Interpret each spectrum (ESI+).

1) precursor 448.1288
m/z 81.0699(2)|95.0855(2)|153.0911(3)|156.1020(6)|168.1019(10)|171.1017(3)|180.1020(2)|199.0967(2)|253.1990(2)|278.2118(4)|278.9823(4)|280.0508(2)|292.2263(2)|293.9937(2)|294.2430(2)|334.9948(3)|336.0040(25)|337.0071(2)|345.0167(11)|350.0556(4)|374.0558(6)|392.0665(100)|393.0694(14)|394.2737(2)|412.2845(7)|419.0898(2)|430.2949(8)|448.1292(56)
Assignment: Formula candidates: C18H28NO8P2+ (77% of fragment height). If C18H28NO8P2+: assigned ions: 392.0665 C14H20NO8P2+, 374.0558 C14H18NO7P2+, 336.0040 C10H12NO8P2+, 168.1019 C9H14NO2+. Neutral losses: C4H8 to 392.0665. Retention time: 7.0 min.

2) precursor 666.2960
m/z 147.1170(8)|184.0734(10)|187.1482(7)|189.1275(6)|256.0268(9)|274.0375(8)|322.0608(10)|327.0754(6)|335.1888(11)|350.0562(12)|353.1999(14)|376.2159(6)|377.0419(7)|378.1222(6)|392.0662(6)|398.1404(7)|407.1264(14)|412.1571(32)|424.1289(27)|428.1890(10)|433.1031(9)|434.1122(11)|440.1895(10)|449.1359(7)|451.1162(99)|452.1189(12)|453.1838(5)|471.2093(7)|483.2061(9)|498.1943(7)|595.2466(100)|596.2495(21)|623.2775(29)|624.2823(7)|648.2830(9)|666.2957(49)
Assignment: Low-mass fragments fit 147.1170 C11H15+. Retention time: 7.0 min.

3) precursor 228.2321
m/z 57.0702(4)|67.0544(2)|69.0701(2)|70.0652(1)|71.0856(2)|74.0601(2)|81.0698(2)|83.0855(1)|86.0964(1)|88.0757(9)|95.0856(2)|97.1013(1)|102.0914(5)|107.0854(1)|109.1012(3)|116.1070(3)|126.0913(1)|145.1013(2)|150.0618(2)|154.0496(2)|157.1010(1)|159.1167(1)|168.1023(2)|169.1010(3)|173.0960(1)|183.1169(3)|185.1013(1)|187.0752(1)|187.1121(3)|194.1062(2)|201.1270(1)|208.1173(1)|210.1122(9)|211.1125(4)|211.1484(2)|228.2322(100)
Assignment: Fragments: 102.0914 C5H12NO+, 88.0757 C4H10NO+. Tentatively Tetradecanamide, CCCCCCCCCCCCCC(N)=O or a related isomer (C14H29NO, [M+H]+). Retention time: 7.0 min.

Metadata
Organism: Alternaria
Instrument: Q Exactive
This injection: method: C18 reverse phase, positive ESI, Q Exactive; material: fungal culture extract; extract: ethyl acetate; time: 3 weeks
Study: Chemical and Genetic Fungal Diversity
Keywords: LCMS, ALTERNARIA
